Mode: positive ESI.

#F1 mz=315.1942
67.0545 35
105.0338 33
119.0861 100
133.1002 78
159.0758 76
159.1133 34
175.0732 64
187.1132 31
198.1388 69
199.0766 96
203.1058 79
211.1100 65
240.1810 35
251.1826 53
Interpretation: Likely formula C20H26O3 ([M+H]+, ion C20H27O3+). Retention time: 12 s.

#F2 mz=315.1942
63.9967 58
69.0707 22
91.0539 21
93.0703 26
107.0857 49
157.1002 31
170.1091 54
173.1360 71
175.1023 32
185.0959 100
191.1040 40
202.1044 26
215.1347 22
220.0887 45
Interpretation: Composition C20H27O3+; not identified further. Retention time: 75 s.

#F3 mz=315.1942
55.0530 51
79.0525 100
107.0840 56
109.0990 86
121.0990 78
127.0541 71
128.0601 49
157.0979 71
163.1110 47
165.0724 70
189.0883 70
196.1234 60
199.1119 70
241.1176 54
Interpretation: Ion formula probably C20H27O3+. Some main peaks are unassigned, so the spectrum may be mixed. Retention time: 114 s.

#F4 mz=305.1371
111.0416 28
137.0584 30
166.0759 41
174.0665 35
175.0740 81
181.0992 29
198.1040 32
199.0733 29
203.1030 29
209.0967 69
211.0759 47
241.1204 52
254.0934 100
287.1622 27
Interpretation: Composition C17H21O5+; not identified further. Retention time: 255 s.

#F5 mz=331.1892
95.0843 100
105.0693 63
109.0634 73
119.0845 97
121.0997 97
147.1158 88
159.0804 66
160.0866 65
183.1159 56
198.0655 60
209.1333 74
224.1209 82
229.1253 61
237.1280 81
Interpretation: Likely formula C20H26O4 ([M+H]+, ion C20H27O4+). Retention time: 284 s.

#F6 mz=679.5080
209.1630 6 C10H19N5+•
210.1477 10 C10H18N4O+•
226.1903 2
336.2311 4
374.2042 2 C15H28N5O6+
435.3344 3 C24H43N4O3+
436.3177 3 C24H42N3O4+
453.3450 3
455.5094 2
512.2424 2
552.4481 3 C30H58N5O4+ loss of C6H9NO2
661.4990 24 C36H65N6O5+ loss of H2O
662.5054 5
679.5121 100 C36H67N6O6+ (precursor)
Interpretation: [M+H]+ of C36H66N6O6; best candidate, uncertain: O=C1CCCCC(=O)NCCCCCCNC(=O)CCCCC(=O)NCCCCCCNC(=O)CCCCC(=O)NCCCCCCN1. A better scan would help confirm this. Retention time: 294 s.
Possible structures for C36H66N6O6 [M+H]+ (probability): 0.54 O=C1CCCCC(=O)NCCCCCCNC(=O)CCCCC(=O)NCCCCCCNC(=O)CCCCC(=O)NCCCCCCN1 | 0.46 not listed

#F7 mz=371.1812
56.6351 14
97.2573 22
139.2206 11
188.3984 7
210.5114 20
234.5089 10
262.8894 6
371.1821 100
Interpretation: Ion formula probably C20H28NaO5+. A better scan would help confirm this. Retention time: 320 s.

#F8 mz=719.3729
370.1694 3
371.1494 14 C21H23O6+
371.1834 100 C20H28NaO5+
372.1855 15
Interpretation: Ion formula probably C40H56NaO10+. Class: Prenol lipids. Retention time: 339 s.

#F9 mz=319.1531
81.0695 14 C6H9+
95.0863 13 C7H11+
128.0625 9
157.0654 81 C11H9O+ loss of C7H14O4
171.0819 14
182.0740 10
183.0814 12 C13H11O+ loss of C5H12O4
199.1124 100 C14H15O+ loss of C4H8O4
208.0888 8
213.1276 7 C15H17O+ loss of C3H6O4
223.1120 25 C16H15O+ loss of C2H8O4
224.1186 7
225.1287 7
241.1231 11 C16H17O2+ loss of C2H6O3
Interpretation: Likely formula C18H22O5 ([M+H]+, ion C18H23O5+). Retention time: 340 s.

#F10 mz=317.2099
69.0696 48 C5H9+
79.0540 65 C6H7+
81.0700 28 C6H9+
93.0694 44 C7H9+
105.0697 28 C8H9+
107.0491 39 C7H7O+
109.0289 33 C6H5O2+
119.0848 32 C9H11+ loss of C11H18O3
133.1004 42 C10H13+ loss of C10H16O3
157.1008 28 C12H13+ loss of C8H16O3
173.0951 33
175.1103 39
177.0545 100 C10H9O3+ loss of C10H20
197.1315 29
Interpretation: Likely formula C20H28O3 ([M+H]+, ion C20H29O3+). Retention time: 343 s.

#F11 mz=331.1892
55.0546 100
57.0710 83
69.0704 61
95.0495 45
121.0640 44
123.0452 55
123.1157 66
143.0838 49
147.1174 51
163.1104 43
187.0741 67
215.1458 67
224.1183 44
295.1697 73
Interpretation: Likely formula C20H26O4 ([M+H]+, ion C20H27O4+). Retention time: 350 s.

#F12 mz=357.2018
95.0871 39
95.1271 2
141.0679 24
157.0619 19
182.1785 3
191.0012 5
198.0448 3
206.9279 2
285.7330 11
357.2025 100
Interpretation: Ion formula probably C20H30NaO4+. A better scan would help confirm this. Retention time: 353 s.

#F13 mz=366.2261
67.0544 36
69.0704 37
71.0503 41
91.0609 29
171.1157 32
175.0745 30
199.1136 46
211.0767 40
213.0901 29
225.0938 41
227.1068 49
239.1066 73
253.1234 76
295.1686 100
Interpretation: Composition C20H32NO5+; not identified further. Retention time: 368 s.

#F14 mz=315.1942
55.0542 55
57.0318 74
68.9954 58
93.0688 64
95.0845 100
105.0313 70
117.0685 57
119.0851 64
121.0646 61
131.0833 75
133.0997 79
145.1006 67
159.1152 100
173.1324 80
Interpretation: Composition C20H27O3+; not identified further. Retention time: 375 s.

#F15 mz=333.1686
81.0692 51 C6H9+
83.0485 28 C5H7O+
85.0283 26 C4H5O2+
93.0695 42 C7H9+
95.0855 34 C7H11+
99.0443 25 C5H7O2+
105.0697 100 C8H9+
107.0845 36
119.0852 76 C9H11+
121.1003 74 C9H13+
133.1010 36 C10H13+
142.0772 26 C11H10+•
147.1162 26 C11H15+ loss of C8H10O5
245.0786 39
Interpretation: Likely formula C19H24O5 ([M+H]+, ion C19H25O5+). Retention time: 375 s.

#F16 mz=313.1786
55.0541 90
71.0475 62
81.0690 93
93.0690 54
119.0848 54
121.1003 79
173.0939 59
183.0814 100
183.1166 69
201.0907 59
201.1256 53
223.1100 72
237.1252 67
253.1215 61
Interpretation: Composition C20H25O3+; not identified further. Retention time: 378 s.

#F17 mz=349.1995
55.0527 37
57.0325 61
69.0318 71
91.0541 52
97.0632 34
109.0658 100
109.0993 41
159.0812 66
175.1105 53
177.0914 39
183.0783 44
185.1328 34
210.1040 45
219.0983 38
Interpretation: Likely formula C20H28O5 ([M+H]+, ion C20H29O5+). Retention time: 382 s.

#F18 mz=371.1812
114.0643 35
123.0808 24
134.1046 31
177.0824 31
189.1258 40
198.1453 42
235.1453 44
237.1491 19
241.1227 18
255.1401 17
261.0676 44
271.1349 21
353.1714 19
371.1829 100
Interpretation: Ion formula probably C20H28NaO5+. Retention time: 405 s.

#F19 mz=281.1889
69.0698 48 C5H9+
131.0851 57 C10H11+ loss of C10H14O
155.0844 45
156.0925 43 C12H12+•
167.0849 58 C13H11+ loss of C7H14O
169.0996 64
181.1006 69 C14H13+ loss of C6H12O
182.1093 45 C14H14+•
195.1176 100 C15H15+ loss of C5H10O
197.1318 53 C15H17+ loss of C5H8O
211.1471 53
221.1323 45 C17H17+ loss of C3H8O
223.1465 70
225.1279 45 C16H17O+ loss of C4H8
Interpretation: Ion formula probably C20H25O+. Retention time: 416 s.

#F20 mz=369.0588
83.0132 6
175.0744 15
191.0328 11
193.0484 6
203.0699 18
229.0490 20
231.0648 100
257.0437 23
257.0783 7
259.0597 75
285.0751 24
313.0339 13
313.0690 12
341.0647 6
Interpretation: Composition C19H13O8+; not identified further. Retention time: 443 s.

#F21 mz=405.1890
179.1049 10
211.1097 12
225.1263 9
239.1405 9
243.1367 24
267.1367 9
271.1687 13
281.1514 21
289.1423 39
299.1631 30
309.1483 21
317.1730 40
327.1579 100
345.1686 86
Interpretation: Losses from the precursor: C2H4O2 to 345.1686, C6H10O5 to 243.1367. Retention time: 445 s.

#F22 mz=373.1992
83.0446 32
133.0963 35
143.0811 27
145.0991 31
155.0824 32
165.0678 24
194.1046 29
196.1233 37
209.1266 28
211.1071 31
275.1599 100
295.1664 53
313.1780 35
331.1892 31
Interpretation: Composition C22H29O5+; not identified further. A better scan would help confirm this. Some main peaks are unassigned, so the spectrum may be mixed. Retention time: 455 s.

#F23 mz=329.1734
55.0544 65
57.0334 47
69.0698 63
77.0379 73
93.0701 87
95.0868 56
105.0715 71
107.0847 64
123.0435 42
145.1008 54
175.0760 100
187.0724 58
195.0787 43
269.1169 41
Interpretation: Composition C20H25O4+; not identified further. Retention time: 456 s.

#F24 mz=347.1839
67.0544 49 C5H7+
83.0132 100 C4H3O2+
91.0544 74 C7H7+
93.0699 92 C7H9+
95.0854 73 C7H11+
105.0699 50 C8H9+
119.0865 54 C9H11+
121.1023 53
133.0990 67
135.1172 84 C10H15+
147.1140 45
175.0775 48
189.0914 54 C12H13O2+ loss of C8H14O3
243.1384 52 C16H19O2+ loss of C4H8O3
Interpretation: Likely formula C20H26O5 ([M+H]+, ion C20H27O5+). Retention time: 458 s.

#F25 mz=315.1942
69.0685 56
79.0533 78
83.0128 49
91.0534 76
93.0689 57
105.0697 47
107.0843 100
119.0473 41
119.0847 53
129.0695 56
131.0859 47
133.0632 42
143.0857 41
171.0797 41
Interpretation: Composition C20H27O3+; not identified further. Retention time: 466 s.

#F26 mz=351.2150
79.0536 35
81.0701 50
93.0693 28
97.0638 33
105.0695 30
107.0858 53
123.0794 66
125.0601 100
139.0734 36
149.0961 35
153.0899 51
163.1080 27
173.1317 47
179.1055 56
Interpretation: Composition C20H31O5+; not identified further. Retention time: 467 s.

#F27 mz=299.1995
55.0544 83 C4H7+
69.0712 100
79.0545 87 C6H7+
81.0706 92 C6H9+
93.0705 85 C7H9+
115.0550 66 C9H7+ loss of C11H20O2
119.0864 80 C9H11+ loss of C11H16O2
130.0784 67 C10H10+•
147.0797 71 C10H11O+ loss of C10H16O
169.1020 95 C13H13+ loss of C7H14O2
173.0956 90 C12H13O+ loss of C8H14O
175.0747 72 C11H11O2+ loss of C9H16
181.1020 87 C14H13+ loss of C6H14O2
211.1472 72
Interpretation: Ion formula probably C20H27O2+. Retention time: 473 s.

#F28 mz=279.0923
67.0551 5
77.0375 6
95.0040 10
133.0182 5
171.0359 3
173.0518 15
183.0359 4
201.0464 100 C12H10OP+ loss of C6H6
279.0940 8 C18H16OP+ (precursor)
Interpretation: [M+H]+ of C18H15OP; best candidate, uncertain: Triphenylphosphine oxide, O=P(c1ccccc1)(c1ccccc1)c1ccccc1. Class: Benzene and substituted derivatives. Retention time: 479 s.
Possible structures for C18H15OP [M+H]+ (probability): 0.69 Triphenylphosphine oxide, O=P(c1ccccc1)(c1ccccc1)c1ccccc1 | 0.31 not listed

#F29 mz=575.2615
243.1387 4
251.1080 5
293.1172 4
343.0955 3
479.2209 3
511.2467 7 C33H35O5+ loss of CH2O2 + H2O
514.2054 3
515.2065 5 C31H31O7+ loss of C3H8O
521.2326 5 C34H33O5+ loss of 3 H2O
529.2606 49 C33H37O6+ loss of CH2O2
530.2564 4
539.2490 8
557.2547 100 C34H37O7+ loss of H2O
575.2655 69 C34H39O8+ (precursor)
Interpretation: Likely formula C34H38O8 ([M+H]+, ion C34H39O8+). Retention time: 493 s.

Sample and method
Organism or sample type: Sandwithia guyanensis
Acquired on: 6520 Quadrupole Time-of-Flight LC/MS
Preparation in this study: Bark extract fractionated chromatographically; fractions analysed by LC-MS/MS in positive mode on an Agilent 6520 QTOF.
Sample: fraction: F13; material: bark
Data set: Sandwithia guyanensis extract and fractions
